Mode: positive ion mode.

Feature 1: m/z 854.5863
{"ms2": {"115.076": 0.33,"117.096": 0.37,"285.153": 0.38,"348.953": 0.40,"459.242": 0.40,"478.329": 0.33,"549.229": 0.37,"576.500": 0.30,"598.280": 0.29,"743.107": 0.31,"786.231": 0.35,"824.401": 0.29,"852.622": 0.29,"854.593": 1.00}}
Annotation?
Tentative composition C45H86NNaO10P+. Another ion of the same compound would help confirm this. Elutes at 406 s.

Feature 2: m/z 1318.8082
{"ms2": {"147.065": [0.08, "C6H11O4+"],"189.149": [0.16, "C10H21O3+"],"257.105": 0.07,"293.122": [0.38, "C12H21O8+"],"359.279": [0.94, "C20H39O5+"],"360.283": 0.35,"361.289": 0.07,"469.317": [0.13, "C26H45O7+"],"651.393": 0.08,"652.408": 0.07,"668.422": 0.27,"669.419": 0.09,"673.375": 1.00,"674.378": 0.26}}
Best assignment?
C64H120NO26+; most likely C32H58O13 as [2M+NH4]+. No structure assigned. Another ion of the same compound would help confirm this. Elutes at 417 s.

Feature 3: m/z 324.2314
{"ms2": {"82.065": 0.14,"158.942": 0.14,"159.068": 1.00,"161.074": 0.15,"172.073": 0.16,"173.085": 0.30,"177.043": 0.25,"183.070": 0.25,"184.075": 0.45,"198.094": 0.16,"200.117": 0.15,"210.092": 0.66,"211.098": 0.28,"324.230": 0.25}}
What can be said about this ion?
Tentative formulas, best first: C22H30NO+ (61% of fragment height). If right, neutral C22H29NO, [M+H]+. Assuming C22H30NO+: main product ions: 210.092 C14H12NO+, 184.075 C12H10NO+, 82.065 C5H8N+. Elutes at 425 s.

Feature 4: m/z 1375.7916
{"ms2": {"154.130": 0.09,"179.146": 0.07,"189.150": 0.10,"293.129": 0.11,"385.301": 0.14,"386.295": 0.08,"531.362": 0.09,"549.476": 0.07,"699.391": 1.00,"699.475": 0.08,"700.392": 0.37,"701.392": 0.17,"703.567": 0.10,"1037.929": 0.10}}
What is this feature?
Composition C68H120NaO26+; not identified further. Another ion of the same compound would help confirm this. Much of the strong signal is not assigned to this ion. Elutes at 439 s.

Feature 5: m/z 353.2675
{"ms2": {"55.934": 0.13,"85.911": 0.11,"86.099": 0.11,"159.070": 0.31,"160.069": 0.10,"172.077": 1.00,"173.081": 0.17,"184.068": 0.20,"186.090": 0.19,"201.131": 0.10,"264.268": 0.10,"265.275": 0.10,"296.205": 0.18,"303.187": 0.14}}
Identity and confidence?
Tentative composition C24H34NO+. The selected precursor is its M+1 isotope peak. Elutes at 451 s.

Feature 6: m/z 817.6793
{"ms2": {"127.148": [0.11, "C9H19+"],"153.132": 0.09,"171.032": 0.09,"184.074": [1.00, "C5H15NO4P+"],"185.080": 0.08,"215.054": 0.08,"242.148": 0.09,"295.196": 0.08,"301.203": 0.08,"308.296": [0.08, "C20H38NO+"],"312.116": 0.09,"337.146": 0.09,"527.310": 0.13,"675.620": 0.09}}
What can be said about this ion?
Likely the lipid PC O-38:2 (C46H90NO7P, [M+NH4]+). Elutes at 451 s.

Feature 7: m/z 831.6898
{"ms2": {"121.096": 0.09,"155.064": 0.09,"184.074": [1.00, "C5H15NO4P+"],"233.176": [0.09, "C12H25O4+"],"327.313": 0.09,"390.122": 0.10,"516.271": 0.09,"557.252": 0.09,"577.502": 0.09,"578.515": [0.10, "C36H68NO4+"],"608.994": 0.09,"689.635": 0.11,"690.643": [0.14, "C44H84NO4+ loss of C3H12NO3P"],"831.701": [0.13, "C47H96N2O7P+ (precursor)"]}}
Identity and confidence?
Tentative composition C47H96N2O7P+. A better scan would help confirm this. Elutes at 461 s.

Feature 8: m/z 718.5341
{"ms2": {"107.083": 0.17,"110.107": 0.15,"133.086": 0.13,"184.076": [0.25, "C12H10NO+"],"237.221": [0.16, "C16H29O+"],"281.269": 0.14,"339.290": [0.18, "C21H39O3+"],"423.242": 0.14,"545.216": 0.14,"575.496": 0.94,"576.509": [0.66, "C33H71NO4P+ loss of C6H6O4"],"577.519": [1.00, "C37H69O4+ loss of C2H8NO4P"],"578.521": 0.62,"579.525": 0.19}}
Best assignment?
Tentative composition C39H77NO8P+. Elutes at 462 s.

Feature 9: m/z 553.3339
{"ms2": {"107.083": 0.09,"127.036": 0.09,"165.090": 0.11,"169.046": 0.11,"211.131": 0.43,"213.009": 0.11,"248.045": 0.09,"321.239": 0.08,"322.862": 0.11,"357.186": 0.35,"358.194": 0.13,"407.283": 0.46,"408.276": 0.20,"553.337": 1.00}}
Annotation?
Composition C28H50NaO9+; not identified further. A better scan would help confirm this. Elutes at 468 s.

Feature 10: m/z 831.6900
{"ms2": {"184.074": [1.00, "C5H15NO4P+"],"185.079": 0.08,"263.236": [0.08, "C18H31O+"],"279.193": 0.11,"374.980": 0.09,"377.254": 0.10,"416.158": 0.08,"553.285": 0.08,"689.635": 0.11,"690.653": [0.11, "C41H89NO4P+ loss of C6H7NO3"],"737.482": 0.08,"748.465": 0.08,"829.592": 0.09,"831.697": [0.18, "C47H96N2O7P+ (precursor)"]}}
Which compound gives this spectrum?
Tentative composition C47H96N2O7P+. Elutes at 482 s.

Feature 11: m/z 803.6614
{"ms2": {"104.110": 0.05,"125.002": 0.11,"125.130": 0.06,"184.073": [1.00, "C5H15NO4P+"],"185.078": 0.21,"233.115": 0.05,"242.851": 0.05,"339.340": [0.07, "C21H43N2O+"],"451.290": [0.05, "C21H44N2O6P+"],"581.029": 0.06,"661.601": 0.11,"662.615": 0.07,"758.429": 0.06,"803.659": [0.09, "C45H92N2O7P+ (precursor)"]}}
Annotation?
C45H92N2O7P+; most likely C45H91N2O7P as [M+H]+. No structure assigned. Class: Glycerophospholipids. Elutes at 517 s.

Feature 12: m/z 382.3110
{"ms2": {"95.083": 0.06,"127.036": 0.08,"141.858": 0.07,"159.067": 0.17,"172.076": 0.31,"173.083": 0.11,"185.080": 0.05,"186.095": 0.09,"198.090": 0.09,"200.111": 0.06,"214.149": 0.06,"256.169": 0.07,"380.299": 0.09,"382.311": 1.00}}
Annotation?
Tentative composition C26H40NO+. Elutes at 527 s.

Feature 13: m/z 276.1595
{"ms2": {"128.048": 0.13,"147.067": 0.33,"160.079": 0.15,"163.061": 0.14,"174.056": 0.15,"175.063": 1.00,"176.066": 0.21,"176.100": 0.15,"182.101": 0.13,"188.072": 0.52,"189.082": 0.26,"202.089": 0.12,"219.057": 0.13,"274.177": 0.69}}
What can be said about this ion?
C16H22NO3+; most likely C16H21NO3 as [M+H]+. No structure assigned. Much of the strong signal is not assigned to this ion. Elutes at 529 s.

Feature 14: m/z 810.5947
{"ms2": {"85.102": [0.07, "C6H13+"],"146.982": 0.12,"165.034": 0.07,"166.096": 0.09,"183.211": [0.07, "C13H27+"],"184.074": [1.00, "C5H15NO4P+"],"247.095": 0.07,"478.325": 0.07,"537.502": [0.08, "C38H65O+"],"627.529": 0.11,"750.525": 0.07,"751.526": [0.15, "C43H76O8P+ loss of C3H9N"],"753.535": 0.09,"808.585": 0.13}}
Best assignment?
C46H85NO8P+; most likely C46H84NO8P as [M+H]+. No structure assigned. Class: Glycerophospholipids. A better scan would help confirm this. Elutes at 536 s.

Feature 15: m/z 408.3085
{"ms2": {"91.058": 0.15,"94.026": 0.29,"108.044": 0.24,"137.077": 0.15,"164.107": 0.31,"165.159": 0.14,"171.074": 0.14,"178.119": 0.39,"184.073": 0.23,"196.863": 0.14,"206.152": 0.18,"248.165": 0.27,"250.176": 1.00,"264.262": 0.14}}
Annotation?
Tentative composition C24H42NO4+. A better scan would help confirm this. Much of the strong signal is not assigned to this ion. Elutes at 539 s.

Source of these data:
Organism listed for the study: Homo sapiens
Acquired on: maXis
Preparation in this study: Isolates cultured in artificial sputum medium in multiwell plates, extracted and analysed by LC-MS/MS on a maXis qTOF.
Medium: artificial sputum medium
Material: culture
Study: CF Strains ASM Media
Tags: Cystic Fibrosis, isolates, pathogen
